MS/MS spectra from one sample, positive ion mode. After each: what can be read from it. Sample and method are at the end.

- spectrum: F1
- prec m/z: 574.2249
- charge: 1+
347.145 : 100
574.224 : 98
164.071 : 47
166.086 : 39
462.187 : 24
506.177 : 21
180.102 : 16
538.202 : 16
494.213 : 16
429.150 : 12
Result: Neutral losses: 2 H2O to 538.202. Small ions: 166.086 C9H12NO2+. Ranked ion formulas (unconfirmed): C24H36N3O13+ 0.24. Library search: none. Observed at 1.1 min.

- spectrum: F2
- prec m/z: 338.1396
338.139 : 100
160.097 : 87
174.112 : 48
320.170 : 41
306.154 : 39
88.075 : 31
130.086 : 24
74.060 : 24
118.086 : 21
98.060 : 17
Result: Small ions: 174.112 C8H16NO3+, 160.097 C7H14NO3+, 130.086 C6H12NO2+, 118.086 C5H12NO2+, 98.060 C5H8NO+, 88.075 C4H10NO+, 74.060 C3H8NO+. No formula scored well. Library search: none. Observed at 1.1 min.

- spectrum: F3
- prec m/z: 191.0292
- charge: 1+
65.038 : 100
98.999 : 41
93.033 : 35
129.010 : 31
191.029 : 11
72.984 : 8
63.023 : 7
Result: Small ions: 93.033 C6H5O+. Ranked ion formulas (unconfirmed): C7H12O2PS+ 0.26; C8H12ClOS+ 0.09. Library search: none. Observed at 1.1 min.

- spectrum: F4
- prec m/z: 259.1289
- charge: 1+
245.108 : 100
185.087 : 75
152.070 : 46 "C8H10NO2+"
214.107 : 45 "C10H16NO4+"
214.090 : 31
184.084 : 26 "C8H12N2O3+•"
182.081 : 24 "C9H12NO3+"
154.086 : 23 "C8H12NO2+"
224.091 : 22 "C11H14NO4+"
224.111 : 21
Result: Ion formula probably C11H19N2O5+. Observed at 1.0 min.

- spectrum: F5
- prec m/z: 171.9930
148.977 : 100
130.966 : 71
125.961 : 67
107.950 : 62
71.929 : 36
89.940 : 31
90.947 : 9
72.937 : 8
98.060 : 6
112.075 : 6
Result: Reads as inorganic or metal-containing ion. Observed at 0.9 min.

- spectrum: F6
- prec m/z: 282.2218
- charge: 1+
282.221 : 100 "precursor"
134.096 : 15 "C9H12N+"
127.039 : 5
97.028 : 5
211.135 : 4 "C15H17N+•"
187.060 : 4
99.044 : 1
210.127 : 1 "C15H16N+"
264.087 : 1
85.028 : 1
Result: C20H28N+; most likely C20H27N as [M+H]+. No structure assigned. Observed at 0.9 min.

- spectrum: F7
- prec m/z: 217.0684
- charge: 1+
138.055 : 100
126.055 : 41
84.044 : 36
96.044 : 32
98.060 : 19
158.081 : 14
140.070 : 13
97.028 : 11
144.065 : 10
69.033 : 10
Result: C7H14NaO6+; most likely C7H14O6 as [M+Na]+. No structure assigned. Some main peaks are unassigned, so the spectrum may be mixed. Observed at 1.0 min.

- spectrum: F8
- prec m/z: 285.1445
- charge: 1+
285.144 : 100 "precursor"
197.092 : 19 "C9H13N2O3+"
270.121 : 18 "C12H18N2O5+•"
239.102 : 15 "C11H15N2O4+"
252.110 : 12 "C12H16N2O4+•"
225.123 : 11 "C11H17N2O3+"
224.115 : 10 "C11H16N2O3+•"
239.139 : 7 "C12H19N2O3+"
226.131 : 5 "C11H18N2O3+•"
195.113 : 3 "C10H15N2O2+"
Result: [M+H]+ of C13H20N2O5, probably Palythene, CC=CNC1=C(OC)C(=NCC(=O)O)CC(O)(CO)C1. Observed at 1.0 min.
Structure candidates for C13H20N2O5 [M+H]+, most likely first: Palythene, CC=CNC1=C(OC)C(=NCC(=O)O)CC(O)(CO)C1 (76%); something else (24%)

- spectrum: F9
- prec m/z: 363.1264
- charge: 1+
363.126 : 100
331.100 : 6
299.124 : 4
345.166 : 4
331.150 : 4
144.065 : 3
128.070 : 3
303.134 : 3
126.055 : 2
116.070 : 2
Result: Neutral losses: CH4O to 331.100. Small ions: 144.065 C6H10NO3+, 128.070 C6H10NO2+, 126.055 C6H8NO2+, 116.070 C5H10NO2+. No formula scored well. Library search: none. Observed at 1.3 min.

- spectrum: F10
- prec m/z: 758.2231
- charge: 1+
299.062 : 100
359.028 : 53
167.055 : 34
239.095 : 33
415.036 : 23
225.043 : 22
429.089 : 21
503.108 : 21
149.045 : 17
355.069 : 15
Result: Reads as siloxane background ion. Observed at 1.0 min.

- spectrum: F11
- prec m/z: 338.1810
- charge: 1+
204.138 : 100 "C13H18NO+"
105.070 : 75 "C8H9+"
187.112 : 49 "C13H15O+"
159.117 : 26 "C12H15+"
145.101 : 25 "C11H13+"
321.174 : 18
72.044 : 18 "C3H6NO+"
118.050 : 17 "C4H8NO3+"
160.097 : 15 "C7H14NO3+"
161.100 : 14
Result: C14H28NO8+; most likely C14H27NO8 as [M+H]+. No structure assigned. Class: Organooxygen compounds. A better scan would help confirm this. Observed at 1.3 min.

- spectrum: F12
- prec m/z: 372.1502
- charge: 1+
141.018 : 100 "C6H5O4+"
75.044 : 80 "C3H7O2+"
85.028 : 35 "C4H5O2+"
155.034 : 31 "C7H7O4+"
111.044 : 24 "C6H7O2+"
83.049 : 18 "C5H7O+"
372.148 : 16 "precursor"
159.029 : 16 "C6H7O5+"
129.054 : 15 "C6H9O3+"
173.044 : 14 "C7H9O5+"
Result: Tentatively COC1OC(C(=O)O)C(OC2OC(C)C(O)C(O)C2O)C(O)C1O or a related isomer (C13H22O11, [M+NH4]+). Class: Organooxygen compounds. Observed at 1.2 min.

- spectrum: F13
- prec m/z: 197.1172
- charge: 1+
179.106 : 100 "C11H15O2+"
197.117 : 81 "precursor"
133.101 : 75 "C10H13+"
107.085 : 63 "C8H11+"
135.117 : 44 "C10H15+"
109.064 : 36 "C7H9O+"
137.059 : 35 "C8H9O2+"
161.096 : 35 "C11H13O+"
105.070 : 33 "C8H9+"
81.070 : 31 "C6H9+"
Result: Likely Loliolide, CC1(C)CC(O)CC2(C)OC(=O)C=C12 or a close isomer (C11H16O3, [M+H]+). Class: Benzofurans. Observed at 0.9 min.
Structure candidates for C11H16O3 [M+H]+, most likely first: Loliolide, CC1(C)CC(O)CC2(C)OC(=O)C=C12 (40%); something else (60%)

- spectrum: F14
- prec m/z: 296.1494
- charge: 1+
296.150 : 100 "precursor"
278.124 : 17
88.039 : 15 "C3H6NO2+"
127.039 : 11 "C6H7O3+"
138.055 : 9 "C7H8NO2+"
83.049 : 9 "C5H7O+"
111.044 : 9 "C6H7O2+"
236.128 : 9 "C13H18NO3+"
238.108 : 8
97.028 : 8 "C5H5O2+"
Result: Ion formula probably C15H22NO5+. Observed at 0.9 min.

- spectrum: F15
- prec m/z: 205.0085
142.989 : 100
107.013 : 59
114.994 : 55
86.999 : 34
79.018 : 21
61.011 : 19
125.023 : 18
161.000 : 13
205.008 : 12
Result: Likely calcium adduct ion: CaC5H11NO3S+. Observed at 1.2 min.

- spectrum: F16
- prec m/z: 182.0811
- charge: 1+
136.076 : 100 "C8H10NO+"
124.084 : 56
182.081 : 50 "precursor"
123.044 : 48 "C7H7O2+"
119.049 : 32 "C8H7O+"
91.054 : 28 "C7H7+"
133.049 : 28
73.028 : 26 "C3H5O2+"
165.054 : 25 "C9H9O3+"
123.080 : 23 "C8H11O+"
Result: Likely Tyrosine, NC(Cc1ccc(O)cc1)C(=O)O or a close isomer (C9H11NO3, [M+H]+). Observed at 1.1 min.
Structure candidates for C9H11NO3 [M+H]+, most likely first: Tyrosine, NC(Cc1ccc(O)cc1)C(=O)O (48%); 2-amino-3-(6-oxocyclohexa-1,3-dien-1-yl)propanoic acid, NC(CC1=CC=CCC1=O)C(=O)O (4%); something else (48%)

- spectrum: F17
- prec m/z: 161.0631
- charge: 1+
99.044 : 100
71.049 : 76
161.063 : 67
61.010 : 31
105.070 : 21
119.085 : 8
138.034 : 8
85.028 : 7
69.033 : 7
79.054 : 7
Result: Ranked ion formulas (unconfirmed): C7H13O2S+ 0.55. Assuming C7H13O2S+: peaks explained: 99.044 C5H7O2+, 85.028 C4H5O2+, 79.054 C6H7+, 71.049 C4H7O+, 69.033 C4H5O+, 61.010 C2H5S+. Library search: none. Observed at 1.0 min.

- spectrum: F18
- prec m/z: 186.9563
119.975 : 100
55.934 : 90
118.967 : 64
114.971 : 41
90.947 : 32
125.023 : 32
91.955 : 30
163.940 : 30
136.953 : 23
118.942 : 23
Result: Reads as inorganic or metal-containing ion. Observed at 0.9 min.

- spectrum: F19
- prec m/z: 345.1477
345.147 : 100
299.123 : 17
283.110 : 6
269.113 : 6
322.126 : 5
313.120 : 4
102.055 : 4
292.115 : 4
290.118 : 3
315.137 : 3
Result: Neutral losses: CH2O to 315.137, CH4O to 313.120. Small ions: 102.055 C4H8NO2+. No formula scored well. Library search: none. Observed at 1.1 min.

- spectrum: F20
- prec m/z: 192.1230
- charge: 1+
99.044 : 100 "C5H7O2+"
74.060 : 63 "C3H8NO+"
60.044 : 57 "C2H6NO+"
66.042 : 56
65.038 : 39 "C5H5+"
71.049 : 37 "C4H7O+"
160.097 : 33 "C7H14NO3+"
192.123 : 31 "precursor"
118.086 : 30 "C5H12NO2+"
94.037 : 23
Result: C8H18NO4+; most likely C8H17NO4 as [M+H]+. No structure assigned. Observed at 1.1 min.

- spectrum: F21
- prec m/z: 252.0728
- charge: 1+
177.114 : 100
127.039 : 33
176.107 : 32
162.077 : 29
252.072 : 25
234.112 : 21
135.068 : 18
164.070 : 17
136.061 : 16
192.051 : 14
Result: The ion is C9H10N5O4+. A better scan would help confirm this. Observed at 1.1 min.

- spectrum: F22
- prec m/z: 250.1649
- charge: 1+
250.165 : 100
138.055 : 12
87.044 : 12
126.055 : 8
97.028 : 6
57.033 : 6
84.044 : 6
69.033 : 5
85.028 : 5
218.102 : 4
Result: Small ions: 87.044 C4H7O2+, 57.033 C3H5O+. No formula scored well. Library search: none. Observed at 1.0 min.

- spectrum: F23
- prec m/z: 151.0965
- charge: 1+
89.059 : 100 "C4H9O2+"
95.049 : 19
67.054 : 15 "C5H7+"
95.012 : 14
109.076 : 14
123.080 : 13
123.044 : 12
105.070 : 10
95.085 : 10
79.054 : 8 "C6H7+"
Result: C6H15O4+; most likely C6H14O4 as [M+H]+. No structure assigned. Observed at 1.3 min.
Structure candidates for C6H14O4 [M+H]+, most likely first: Triethylene glycol, OCCOCCOCCO (31%); something else (69%)

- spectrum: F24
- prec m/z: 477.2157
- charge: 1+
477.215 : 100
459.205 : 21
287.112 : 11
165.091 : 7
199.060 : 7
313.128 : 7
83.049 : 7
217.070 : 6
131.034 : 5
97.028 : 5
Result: Neutral losses: H2O to 459.205. Small ions: 165.091 C10H13O2+, 131.034 C5H7O4+, 97.028 C5H5O2+, 83.049 C5H7O+. Ranked ion formulas (unconfirmed): C22H37O9S+ 0.19. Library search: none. Observed at 1.1 min.

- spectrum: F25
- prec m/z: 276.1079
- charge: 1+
127.032 : 100
228.086 : 90 "C10H14NO5+"
276.107 : 64 "precursor"
168.065 : 34 "C8H10NO3+"
140.070 : 31 "C7H10NO2+"
138.055 : 30 "C7H8NO2+"
258.097 : 29 "C11H16NO6+"
152.070 : 29 "C8H10NO2+"
110.060 : 27 "C6H8NO+"
102.055 : 24 "C4H8NO2+"
Result: The ion is C11H18NO7+. Observed at 1.2 min.

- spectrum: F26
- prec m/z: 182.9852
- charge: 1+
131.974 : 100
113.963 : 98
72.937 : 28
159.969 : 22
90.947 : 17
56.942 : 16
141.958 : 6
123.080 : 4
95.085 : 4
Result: Reads as inorganic or metal-containing ion. A better scan would help confirm this. Observed at 0.9 min.

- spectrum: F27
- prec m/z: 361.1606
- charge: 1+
271.118 : 100 "C13H19O6+"
330.131 : 65
348.142 : 50
269.112 : 38 "C12H17N2O5+"
270.114 : 31
298.105 : 30 "C14H18O7+•"
317.123 : 17
246.110 : 16
333.155 : 14
184.084 : 12 "C8H12N2O3+•"
Result: C15H25N2O8+; most likely C15H24N2O8 as [M+H]+. No structure assigned. A better scan would help confirm this. Observed at 1.1 min.

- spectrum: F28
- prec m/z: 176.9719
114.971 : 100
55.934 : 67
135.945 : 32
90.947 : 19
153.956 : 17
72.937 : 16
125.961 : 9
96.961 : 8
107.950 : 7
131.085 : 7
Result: Reads as inorganic or metal-containing ion. Observed at 0.9 min.

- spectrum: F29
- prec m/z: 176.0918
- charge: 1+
84.044 : 100 "C4H6NO+"
116.070 : 40 "C5H10NO2+"
56.049 : 20 "C3H6N+"
144.065 : 20 "C6H10NO3+"
159.065 : 4 "C7H11O4+"
176.091 : 4 "precursor"
Result: [M+H]+ of C7H13NO4; best candidate, uncertain: dimethyl 2-aminopentanedioate, COC(=O)CCC(N)C(=O)OC. Observed at 1.1 min.
Structure candidates for C7H13NO4 [M+H]+, most likely first: dimethyl 2-aminopentanedioate, COC(=O)CCC(N)C(=O)OC (70%); something else (30%)

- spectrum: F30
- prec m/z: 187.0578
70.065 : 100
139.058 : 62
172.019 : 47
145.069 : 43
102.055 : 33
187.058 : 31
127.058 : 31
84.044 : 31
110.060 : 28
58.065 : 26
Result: Small ions: 110.060 C6H8NO+, 84.044 C4H6NO+. No formula scored well. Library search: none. Observed at 1.0 min.

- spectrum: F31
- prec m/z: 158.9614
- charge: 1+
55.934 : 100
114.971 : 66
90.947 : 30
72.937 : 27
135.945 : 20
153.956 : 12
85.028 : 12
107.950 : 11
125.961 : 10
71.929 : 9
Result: Reads as inorganic or metal-containing ion. Observed at 1.2 min.

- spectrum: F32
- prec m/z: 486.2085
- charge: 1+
486.208 : 100 "precursor"
223.108 : 98 "C11H15N2O3+"
468.197 : 64 "C21H30N3O9+"
241.118 : 14 "C11H17N2O4+"
259.129 : 10 "C11H19N2O5+"
453.174 : 8
208.084 : 7
386.192 : 7 "C17H28N3O7+"
163.086 : 7 "C9H11N2O+"
450.187 : 6 "C21H28N3O8+"
Result: Ion formula probably C21H32N3O10+. Observed at 1.2 min.

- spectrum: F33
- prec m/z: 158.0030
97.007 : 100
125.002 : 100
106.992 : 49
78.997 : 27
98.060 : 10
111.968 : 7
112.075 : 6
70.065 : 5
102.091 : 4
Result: No formula scored well. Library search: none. Observed at 0.9 min.

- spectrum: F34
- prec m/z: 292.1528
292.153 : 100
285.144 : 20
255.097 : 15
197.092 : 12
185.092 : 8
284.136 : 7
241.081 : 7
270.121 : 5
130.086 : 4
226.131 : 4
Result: Small ions: 130.086 C6H12NO2+. No formula scored well. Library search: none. Observed at 1.3 min.

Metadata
MS platform: Orbitrap Fusion Lumos
Study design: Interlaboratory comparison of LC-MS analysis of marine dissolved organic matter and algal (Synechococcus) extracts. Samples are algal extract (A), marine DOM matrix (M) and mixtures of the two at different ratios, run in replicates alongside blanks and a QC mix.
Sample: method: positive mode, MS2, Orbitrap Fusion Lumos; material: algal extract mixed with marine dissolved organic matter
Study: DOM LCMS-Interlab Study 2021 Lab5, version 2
